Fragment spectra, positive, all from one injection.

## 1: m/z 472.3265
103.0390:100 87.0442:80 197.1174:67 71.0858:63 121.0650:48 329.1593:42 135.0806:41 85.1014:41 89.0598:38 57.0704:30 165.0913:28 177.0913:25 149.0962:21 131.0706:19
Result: Tentatively CCCCCCCCCc1ccc(OCCOCCOCCOCCOCC(=O)O)cc1 or a related isomer (C25H42O7, [M+NH4]+). (p = 0.52). tR 4.8 min.
Candidates for C25H42O7 [M+NH4]+, with the chance of each: CCCCCCCCCc1ccc(OCCOCCOCCOCCOCC(=O)O)cc1 21% | CCC(C)CCC(CC)c1ccc(OCCOCCOCCOCCOCC(=O)O)cc1 9% | CCCCCCC(C)(C)c1ccc(OCCOCCOCCOCCOCC(=O)O)cc1 (in silico) 5% | none of these 65%
Peak formulas, by exact mass: 57.0704 C4H9+ | 71.0858 C5H11+ | 85.1014 C6H13+ | 87.0442 C4H7O2+ | 103.0390 C4H7O3+ | 121.0650 C8H9O+ | 131.0706 C6H11O3+ | 135.0806 C9H11O+ | 149.0962 C10H13O+ | 165.0913 C10H13O2+ | 177.0913 C11H13O2+ | 197.1174 C11H17O3+ | 329.1593 C16H25O7+

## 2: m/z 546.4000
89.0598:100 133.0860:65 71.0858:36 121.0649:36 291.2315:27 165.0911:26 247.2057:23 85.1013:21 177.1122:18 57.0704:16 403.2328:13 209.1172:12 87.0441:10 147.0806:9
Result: Tentatively CCCCCCCCCc1ccc(OCCOCCOCCOCCOCCOCCOCCO)cc1 or a related isomer (C29H52O8, [M+NH4]+). Likely class: Benzene and substituted derivatives. (p = 0.52). tR 4.8 min.
Candidates for C29H52O8 [M+NH4]+, with the chance of each: CCCCCCCCCc1ccc(OCCOCCOCCOCCOCCOCCOCCO)cc1 22% | CCCCCCC(C)(C)c1ccc(OCCOCCOCCOCCOCCOCCOCCO)cc1 18% | none of these 60%
Peak formulas, by exact mass: 57.0704 C4H9+ | 71.0858 C5H11+ | 85.1013 C6H13+ | 87.0441 C4H7O2+ | 121.0649 C8H9O+ | 147.0806 C10H11O+ | 165.0911 C10H13O2+ | 209.1172 C12H17O3+ | 247.2057 C17H27O+ | 291.2315 C19H31O2+ | 403.2328 C20H35O8+

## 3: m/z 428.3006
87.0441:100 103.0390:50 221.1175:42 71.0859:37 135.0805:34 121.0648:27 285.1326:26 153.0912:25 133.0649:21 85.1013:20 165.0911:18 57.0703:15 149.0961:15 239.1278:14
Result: Tentatively 2-[2-[2-[2-(4-nonylphenoxy)ethoxy]ethoxy]ethoxy]acetic acid, CCCCCCCCCc1ccc(OCCOCCOCCOCC(=O)O)cc1 or a related isomer (C23H38O6, [M+NH4]+). (p = 0.51). tR 4.8 min.
Candidates for C23H38O6 [M+NH4]+, with the chance of each: 2-[2-[2-[2-(4-nonylphenoxy)ethoxy]ethoxy]ethoxy]acetic acid, CCCCCCCCCc1ccc(OCCOCCOCCOCC(=O)O)cc1 11% | CCC(C)CCC(CC)c1ccc(OCCOCCOCCOCC(=O)O)cc1 8% | none of these 81%
Peak formulas, by exact mass: 57.0703 C4H9+ | 71.0859 C5H11+ | 85.1013 C6H13+ | 87.0441 C4H7O2+ | 103.0390 C4H7O3+ | 121.0648 C8H9O+ | 133.0649 C9H9O+ | 135.0805 C9H11O+ | 149.0961 C10H13O+ | 153.0912 C9H13O2+ | 165.0911 C10H13O2+ | 221.1175 C13H17O3+ | 239.1278 C13H19O4+ | 285.1326 C14H21O6+

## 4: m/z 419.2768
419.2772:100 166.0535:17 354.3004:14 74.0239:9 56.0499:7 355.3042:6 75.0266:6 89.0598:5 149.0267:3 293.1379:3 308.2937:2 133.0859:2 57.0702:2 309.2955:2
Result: Composition C23H40NaO5+; not identified further. This ion alone may not settle the call. tR 4.8 min.

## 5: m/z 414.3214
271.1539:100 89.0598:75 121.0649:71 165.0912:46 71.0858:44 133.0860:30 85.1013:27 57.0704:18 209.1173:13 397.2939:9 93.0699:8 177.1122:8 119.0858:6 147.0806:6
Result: Tentatively nonoxynol 4, CCCCCCCCCc1ccc(OCCOCCOCCOCCO)cc1 or a related isomer (C23H40O5, [M+NH4]+). (p = 0.51). tR 4.8 min.
Candidates for C23H40O5 [M+NH4]+, with the chance of each: CCCCCCC(C)(C)c1ccc(OCCOCCOCCOCCO)cc1 30% | nonoxynol 4, CCCCCCCCCc1ccc(OCCOCCOCCOCCO)cc1 19% | none of these 51%
Peak formulas, by exact mass: 57.0704 C4H9+ | 71.0858 C5H11+ | 85.1013 C6H13+ | 93.0699 C7H9+ | 119.0858 C9H11+ | 121.0649 C8H9O+ | 147.0806 C10H11O+ | 165.0912 C10H13O2+ | 209.1173 C12H17O3+ | 271.1539 C14H23O5+ | 397.2939 C23H41O5+ loss of NH3

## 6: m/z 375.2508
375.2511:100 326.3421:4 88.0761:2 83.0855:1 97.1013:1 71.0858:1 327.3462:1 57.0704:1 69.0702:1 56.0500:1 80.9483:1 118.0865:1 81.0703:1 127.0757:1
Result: Tentative composition C23H35O4+. A better scan would help confirm this. tR 4.8 min.

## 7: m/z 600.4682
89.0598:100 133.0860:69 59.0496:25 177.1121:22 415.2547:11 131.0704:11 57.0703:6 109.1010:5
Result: Likely Polidocanol, CCCCCCCCCCCCOCCOCCOCCOCCOCCOCCOCCOCCOCCO or a close isomer (C30H62O10, [M+NH4]+). Likely class: Organooxygen compounds. (p = 0.83). tR 4.8 min.
Candidates for C30H62O10 [M+NH4]+, with the chance of each: Polidocanol, CCCCCCCCCCCCOCCOCCOCCOCCOCCOCCOCCOCCOCCO 83% | none of these 17%
Peak formulas, by exact mass: 57.0703 C4H9+ | 59.0496 C3H7O+ | 89.0598 C4H9O2+ | 109.1010 C8H13+ | 131.0704 C6H11O3+ | 133.0860 C6H13O3+ | 177.1121 C8H17O4+ | 415.2547 C18H39O10+

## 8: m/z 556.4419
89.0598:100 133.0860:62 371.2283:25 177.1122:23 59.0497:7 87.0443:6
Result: Likely Octaethylene glycol monododecyl ether, CCCCCCCCCCCCOCCOCCOCCOCCOCCOCCOCCOCCO or a close isomer (C28H58O9, [M+NH4]+). Likely class: Organooxygen compounds. (p = 0.74). tR 4.8 min.
Candidates for C28H58O9 [M+NH4]+, with the chance of each: Octaethylene glycol monododecyl ether, CCCCCCCCCCCCOCCOCCOCCOCCOCCOCCOCCOCCO 74% | none of these 26%
Peak formulas, by exact mass: 59.0497 C3H7O+ | 87.0443 C4H7O2+ | 89.0598 C4H9O2+ | 133.0860 C6H13O3+ | 177.1122 C8H17O4+ | 371.2283 C16H35O9+

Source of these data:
Source given for the study: environmental samples
Instrument: Q Exactive
Preparation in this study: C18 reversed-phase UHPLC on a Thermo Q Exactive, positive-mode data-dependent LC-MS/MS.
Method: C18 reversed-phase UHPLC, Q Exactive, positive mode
Data set: EMP 500 Metabolomics
Repository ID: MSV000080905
